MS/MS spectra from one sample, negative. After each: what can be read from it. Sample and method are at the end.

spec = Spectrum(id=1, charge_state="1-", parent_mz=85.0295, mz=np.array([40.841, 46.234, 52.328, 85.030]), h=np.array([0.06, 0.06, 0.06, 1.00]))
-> The ion is C4H5O2-. May be an in-source fragment. RT 7.7 min. Collision energy 77.

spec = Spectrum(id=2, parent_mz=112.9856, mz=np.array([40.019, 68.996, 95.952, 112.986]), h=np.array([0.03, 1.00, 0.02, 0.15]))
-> [M-H]- of C2HF3O2; best candidate, uncertain: Trifluoroacetic acid, O=C(O)C(F)(F)F. Likely class: Carboxylic acids and derivatives. Estimated probability 0.60. RT 7.7 min. Collision energy 77.
Peak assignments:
- m/z 112.986 precursor
- m/z 68.996 CF3- loss of CO2
Structure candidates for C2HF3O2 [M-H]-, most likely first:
- Trifluoroacetic acid, O=C(O)C(F)(F)F: 0.60
- 2,2-difluoro-2-hydroxyacetyl fluoride, O=C(F)C(O)(F)F: 0.06
- 3,3,4-trifluorodioxetane, FC1OOC1(F)F: 0.04
- something else: 0.30

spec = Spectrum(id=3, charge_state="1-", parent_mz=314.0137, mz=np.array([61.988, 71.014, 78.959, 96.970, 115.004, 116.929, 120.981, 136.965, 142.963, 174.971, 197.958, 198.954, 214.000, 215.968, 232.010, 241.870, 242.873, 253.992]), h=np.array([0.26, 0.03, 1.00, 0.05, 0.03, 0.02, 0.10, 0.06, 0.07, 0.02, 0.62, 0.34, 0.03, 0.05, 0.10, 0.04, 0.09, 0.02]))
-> Likely inorganic or metal-containing ion. Estimated probability 0.80. RT 7.9 min. Collision energy 77.

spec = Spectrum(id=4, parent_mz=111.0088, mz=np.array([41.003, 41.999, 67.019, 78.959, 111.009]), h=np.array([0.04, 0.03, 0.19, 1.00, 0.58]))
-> Ion C5H3O3-, likely [M-H]- of C5H4O3; structure open. Much of the strong signal is not assigned to this ion. RT 7.6 min. Collision energy 77.

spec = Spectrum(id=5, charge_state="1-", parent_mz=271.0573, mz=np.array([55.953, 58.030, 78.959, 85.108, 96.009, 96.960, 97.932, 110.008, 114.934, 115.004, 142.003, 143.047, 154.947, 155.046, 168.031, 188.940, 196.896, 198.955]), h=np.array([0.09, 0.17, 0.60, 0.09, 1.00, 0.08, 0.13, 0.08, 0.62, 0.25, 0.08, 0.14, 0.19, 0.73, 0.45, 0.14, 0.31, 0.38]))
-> Low-mass fragments fit 155.046 C6H7N2O3-, 115.004 C4H3O4-, 96.009 C4H2NO2-, 58.030 C2H4NO-. RT 7.9 min. Collision energy 77.

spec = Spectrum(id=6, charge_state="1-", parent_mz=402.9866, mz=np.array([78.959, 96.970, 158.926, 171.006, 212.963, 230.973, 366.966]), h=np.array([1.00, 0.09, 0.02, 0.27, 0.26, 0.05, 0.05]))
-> Likely inorganic or metal-containing ion. Estimated probability 0.80. RT 7.7 min. Collision energy 77.

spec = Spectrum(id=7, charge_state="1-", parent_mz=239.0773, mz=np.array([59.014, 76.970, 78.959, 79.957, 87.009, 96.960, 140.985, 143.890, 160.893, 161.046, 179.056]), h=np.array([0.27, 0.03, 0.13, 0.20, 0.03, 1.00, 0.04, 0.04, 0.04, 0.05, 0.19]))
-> The ion is C8H15O8-. Much of the strong signal is not assigned to this ion. RT 7.6 min. Collision energy 77.

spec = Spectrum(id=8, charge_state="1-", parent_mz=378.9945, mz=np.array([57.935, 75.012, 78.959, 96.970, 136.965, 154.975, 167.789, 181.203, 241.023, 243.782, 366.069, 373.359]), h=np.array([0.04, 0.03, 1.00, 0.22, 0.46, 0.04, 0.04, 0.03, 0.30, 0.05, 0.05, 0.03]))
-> Likely inorganic or metal-containing ion. Estimated probability 0.80. RT 7.9 min. Collision energy 77.

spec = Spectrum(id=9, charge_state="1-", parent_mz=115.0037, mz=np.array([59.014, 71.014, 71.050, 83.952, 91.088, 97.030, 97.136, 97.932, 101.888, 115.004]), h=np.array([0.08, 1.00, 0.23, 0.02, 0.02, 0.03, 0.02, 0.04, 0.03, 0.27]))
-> The ion is C4H3O4-. This scan alone may not settle the call. Estimated probability 0.98. RT 7.9 min. Collision energy 77.
Peak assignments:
- m/z 115.004 precursor
- m/z 71.014 C3H3O2- loss of CO2
- m/z 59.014 C2H3O2- loss of C2O2

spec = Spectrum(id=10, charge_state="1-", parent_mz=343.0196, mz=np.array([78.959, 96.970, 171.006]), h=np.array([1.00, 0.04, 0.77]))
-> Best ion formula, uncertain: C6H17O12P2-. Estimated probability 0.86. RT 7.7 min. Collision energy 77.
Peak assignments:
- m/z 171.006 C3H8O6P-
- m/z 96.970 H2O4P-
- m/z 78.959 O3P-

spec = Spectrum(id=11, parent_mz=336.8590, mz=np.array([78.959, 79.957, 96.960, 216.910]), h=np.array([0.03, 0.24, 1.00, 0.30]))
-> Likely inorganic or metal-containing ion. Estimated probability 0.80. RT 7.6 min. Collision energy 77.

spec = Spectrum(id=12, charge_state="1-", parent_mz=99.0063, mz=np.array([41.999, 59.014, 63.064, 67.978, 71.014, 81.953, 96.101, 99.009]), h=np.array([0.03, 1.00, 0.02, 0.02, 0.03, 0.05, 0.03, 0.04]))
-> Ion C4H3O3-, likely [M-H]- of C4H4O3; structure open. Estimated probability 0.84. RT 7.6 min. Collision energy 77.

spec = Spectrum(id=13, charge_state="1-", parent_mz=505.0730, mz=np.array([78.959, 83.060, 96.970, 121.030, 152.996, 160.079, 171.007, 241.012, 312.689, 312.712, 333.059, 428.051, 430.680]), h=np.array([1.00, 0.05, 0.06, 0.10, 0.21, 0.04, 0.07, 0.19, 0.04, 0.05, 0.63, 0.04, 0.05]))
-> Unknown. RT 7.8 min. Collision energy 77.

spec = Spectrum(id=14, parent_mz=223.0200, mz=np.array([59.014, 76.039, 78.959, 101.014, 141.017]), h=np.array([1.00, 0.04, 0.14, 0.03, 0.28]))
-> Probably not a sample metabolite as such: salt cluster ion, C6H9O6Na2-. Estimated probability 0.97. RT 8.0 min. Collision energy 77.

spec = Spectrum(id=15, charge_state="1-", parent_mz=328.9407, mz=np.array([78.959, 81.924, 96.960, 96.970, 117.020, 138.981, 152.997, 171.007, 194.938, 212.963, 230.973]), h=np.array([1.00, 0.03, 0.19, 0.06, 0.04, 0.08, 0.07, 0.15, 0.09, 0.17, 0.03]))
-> Likely inorganic or metal-containing ion. Estimated probability 0.80. RT 7.7 min. Collision energy 77.

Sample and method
Sample origin: Mus musculus
Mass spectrometer: Thermo orbitrap exploris 240
Study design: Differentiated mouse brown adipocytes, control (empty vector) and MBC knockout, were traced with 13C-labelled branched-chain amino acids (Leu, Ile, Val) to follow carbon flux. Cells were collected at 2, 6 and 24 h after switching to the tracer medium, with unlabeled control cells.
Genotype: control (empty vector)
Treatment: unlabeled BCAA
Material: differentiated brown adipocytes
Run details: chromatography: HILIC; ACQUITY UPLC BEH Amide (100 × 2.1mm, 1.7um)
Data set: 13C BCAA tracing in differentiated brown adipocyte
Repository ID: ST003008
